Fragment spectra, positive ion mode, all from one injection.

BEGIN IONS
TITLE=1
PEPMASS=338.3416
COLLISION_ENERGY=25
81.0706 166 C6H9+
83.0861 280 C6H11+
85.1018 122 C6H13+
88.1128 221 C5H14N+
95.0860 179 C7H11+
97.0649 61 C6H9O+
97.1019 279 C7H13+
100.0763 106 C5H10NO+
109.1015 135 C8H13+
111.1172 250 C8H15+
114.0914 76 C6H12NO+
121.1018 120 C9H13+
123.1172 78 C9H15+
125.0962 77 C8H13O+
125.1329 58 C9H17+
128.1072 100 C7H14NO+
135.1169 157 C10H15+
139.1117 84 C9H15O+
142.1223 66
149.1328 118 C11H17+
163.1479 88
191.0407 491
194.0779 59
235.1777 70
278.1838 241
303.3059 346 C22H39+ loss of H2O + NH3
321.3159 363 C22H41O+ loss of NH3
338.3416 999 precursor
END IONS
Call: Ion formula C22H44NO+; adduct and structure open. Class: Fatty Acyls. (p = 1.00). Observed at 45 s.

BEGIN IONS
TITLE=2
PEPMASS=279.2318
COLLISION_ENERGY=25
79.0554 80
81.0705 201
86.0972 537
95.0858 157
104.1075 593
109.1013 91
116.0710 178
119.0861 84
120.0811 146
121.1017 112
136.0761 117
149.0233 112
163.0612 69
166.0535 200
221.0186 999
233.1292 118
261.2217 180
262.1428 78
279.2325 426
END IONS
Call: Precursor loses H2O to 261.2217. Small ions: 121.1017 C9H13+, 119.0861 C9H11+, 109.1013 C8H13+, 95.0858 C7H11+, 86.0972 C5H12N+, 81.0705 C6H9+. Observed at 46 s.

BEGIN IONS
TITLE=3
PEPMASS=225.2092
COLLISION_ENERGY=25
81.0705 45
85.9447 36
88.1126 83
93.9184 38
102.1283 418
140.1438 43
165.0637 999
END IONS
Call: Small ions: 102.1283 C6H16N+, 88.1126 C5H14N+. Observed at 46 s.

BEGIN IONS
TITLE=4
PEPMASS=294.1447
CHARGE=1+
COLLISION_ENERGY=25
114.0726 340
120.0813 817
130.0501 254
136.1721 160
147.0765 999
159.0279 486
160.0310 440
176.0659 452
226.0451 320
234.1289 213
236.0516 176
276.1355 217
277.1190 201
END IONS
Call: Precursor loses NH3 to 277.1190, H2O to 276.1355. Small ions: 130.0501 C5H8NO3+, 120.0813 C8H10N+. Observed at 47 s.

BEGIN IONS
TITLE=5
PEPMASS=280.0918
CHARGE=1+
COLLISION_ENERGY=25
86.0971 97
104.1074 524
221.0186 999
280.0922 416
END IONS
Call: Best structure, with high confidence: Glycero-3-phosphocholine, C[N+](C)(C)CCOP(=O)([O-])OCC(O)CO (C8H20NO6P, [M+Na]+). Observed at 47 s.

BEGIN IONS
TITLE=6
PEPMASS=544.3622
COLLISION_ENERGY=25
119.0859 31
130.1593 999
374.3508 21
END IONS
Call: Ranked ion formulas (unconfirmed): C32H50NO6+ 0.10. Small ions: 130.1593 C8H20N+. Observed at 56 s.

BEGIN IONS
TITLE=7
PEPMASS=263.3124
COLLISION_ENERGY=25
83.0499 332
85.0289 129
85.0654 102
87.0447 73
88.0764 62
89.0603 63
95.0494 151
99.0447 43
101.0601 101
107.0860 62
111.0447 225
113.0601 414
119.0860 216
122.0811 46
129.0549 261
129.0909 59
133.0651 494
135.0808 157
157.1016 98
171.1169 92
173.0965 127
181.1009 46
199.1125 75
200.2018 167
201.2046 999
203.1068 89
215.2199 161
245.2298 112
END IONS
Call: No annotation. The spectrum may be mixed. Observed at 56 s.

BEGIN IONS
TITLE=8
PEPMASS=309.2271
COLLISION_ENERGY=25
81.0341 243 C5H5O+
83.0497 234 C5H7O+
89.0602 188 C4H9O2+
93.0700 99 C7H9+
101.0235 157 C4H5O3+
107.0862 225 C8H11+
111.0442 376 C6H7O2+
117.0911 323 C6H13O2+
129.0547 340 C6H9O3+
133.0654 501 C9H9O+
135.0807 999 C9H11O+
145.8968 103
173.2035 84
251.7688 102
END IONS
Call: C15H33O6+; most likely C15H32O6 as [M+H]+. No structure assigned. Class: Organooxygen compounds. A better scan would help confirm this. (p = 0.86). Observed at 56 s.
Chance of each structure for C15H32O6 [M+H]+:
  CCCOCCOCCOCCOCCOCCOCC 7%
  CCOCCOCCOCCCOCCOCCOCC (in silico) 6%
  OCCCOCCCOCCCOCCCOCCCO 5%
  none of these 82%

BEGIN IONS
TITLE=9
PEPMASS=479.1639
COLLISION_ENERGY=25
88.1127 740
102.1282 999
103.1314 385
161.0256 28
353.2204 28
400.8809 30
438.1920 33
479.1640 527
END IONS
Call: Small ions: 102.1282 C6H16N+, 88.1127 C5H14N+. Observed at 63 s.

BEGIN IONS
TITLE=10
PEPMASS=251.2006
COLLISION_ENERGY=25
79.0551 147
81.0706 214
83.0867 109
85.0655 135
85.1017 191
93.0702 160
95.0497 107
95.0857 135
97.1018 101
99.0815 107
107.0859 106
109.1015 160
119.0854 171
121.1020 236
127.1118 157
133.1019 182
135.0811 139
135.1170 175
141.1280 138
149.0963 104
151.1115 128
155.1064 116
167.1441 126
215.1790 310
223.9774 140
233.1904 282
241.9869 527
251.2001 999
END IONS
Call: Precursor loses H2O to 233.1904. Small ions: 167.1441 C11H19O+, 141.1280 C9H17O+, 135.1170 C10H15+, 135.0811 C9H11O+, 133.1019 C10H13+, 121.1020 C9H13+, 109.1015 C8H13+, 107.0859 C8H11+, 99.0815 C6H11O+, 97.1018 C7H13+, 95.0857 C7H11+, 95.0497 C6H7O+, 93.0702 C7H9+, 85.1017 C6H13+, 85.0655 C5H9O+, 81.0706 C6H9+, 79.0551 C6H7+. Observed at 71 s.

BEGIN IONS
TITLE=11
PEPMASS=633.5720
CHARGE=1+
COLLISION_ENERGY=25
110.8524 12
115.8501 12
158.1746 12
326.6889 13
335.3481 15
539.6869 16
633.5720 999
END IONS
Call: Likely inorganic or metal-containing ion. (p = 0.65). Observed at 77 s.

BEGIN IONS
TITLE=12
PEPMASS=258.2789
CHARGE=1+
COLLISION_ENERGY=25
85.1019 6 C6H13+
240.2688 25 C16H34N+ loss of H2O
258.2793 999 precursor
END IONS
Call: Ion formula C16H36NO+; adduct and structure open. A better scan would help confirm this. (p = 0.94). Observed at 78 s.

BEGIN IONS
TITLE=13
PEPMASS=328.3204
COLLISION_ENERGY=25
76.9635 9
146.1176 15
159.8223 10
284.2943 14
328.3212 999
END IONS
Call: Best ion formula, uncertain: C20H42NO2+. Observed at 79 s.

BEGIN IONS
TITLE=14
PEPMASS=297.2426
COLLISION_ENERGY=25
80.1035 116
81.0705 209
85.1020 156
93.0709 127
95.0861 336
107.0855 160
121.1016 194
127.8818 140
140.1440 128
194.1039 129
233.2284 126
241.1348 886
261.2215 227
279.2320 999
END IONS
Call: C18H33O3+; most likely C18H32O3 as [M+H]+. No structure assigned. Observed at 82 s.

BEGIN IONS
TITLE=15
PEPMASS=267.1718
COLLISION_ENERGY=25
96.0542 115
98.9845 999 H4O4P+
155.0465 151
164.9301 239
165.0615 121
239.7280 105
END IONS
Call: Tentatively Tributyl phosphate, CCCCOP(=O)(OCCCC)OCCCC (C12H27O4P, [M+H]+). Class: Organic phosphoric acids and derivatives. (p = 0.63). Observed at 84 s.
Chance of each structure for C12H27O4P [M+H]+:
  Tributyl phosphate, CCCCOP(=O)(OCCCC)OCCCC 63%
  Triisobutyl phosphate, CC(C)COP(=O)(OCC(C)C)OCC(C)C 4%
  none of these 33%

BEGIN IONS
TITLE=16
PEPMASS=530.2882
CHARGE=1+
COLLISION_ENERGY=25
103.0395 999 C4H7O3+
157.0496 240 C7H9O4+
266.2974 171
389.2683 762
END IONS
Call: Ion formula C26H45NO8P+; adduct and structure open. Class: Glycerophospholipids. A better scan would help confirm this. (p = 0.96). Observed at 88 s.

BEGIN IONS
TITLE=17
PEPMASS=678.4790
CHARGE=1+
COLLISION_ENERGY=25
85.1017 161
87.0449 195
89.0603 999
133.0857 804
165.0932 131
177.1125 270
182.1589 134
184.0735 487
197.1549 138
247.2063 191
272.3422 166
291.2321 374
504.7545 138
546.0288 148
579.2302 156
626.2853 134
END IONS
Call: Small ions: 89.0603 C4H9O2+, 87.0449 C4H7O2+, 85.1017 C6H13+. Observed at 90 s.

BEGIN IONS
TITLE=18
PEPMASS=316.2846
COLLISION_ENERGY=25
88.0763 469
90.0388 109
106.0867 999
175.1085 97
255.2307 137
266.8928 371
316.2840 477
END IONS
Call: Small ions: 106.0867 C4H12NO2+, 88.0763 C4H10NO+. Observed at 96 s.

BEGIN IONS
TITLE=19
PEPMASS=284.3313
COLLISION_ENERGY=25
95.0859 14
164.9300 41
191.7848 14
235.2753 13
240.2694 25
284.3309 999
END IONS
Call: Best ion formula, uncertain: C19H42N+. Observed at 103 s.

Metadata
Organism: Homo sapiens
Mass spectrometer: Thermo Q Exactive Orbitrap
Run details: method: positive ion mode; genotype: STBD1 knockdown (shSTBD1); extract: methanol-chloroform lipid extraction; strain: RCC4; medium: DMEM with 10% fetal bovine serum; material: renal cancer cells
Title: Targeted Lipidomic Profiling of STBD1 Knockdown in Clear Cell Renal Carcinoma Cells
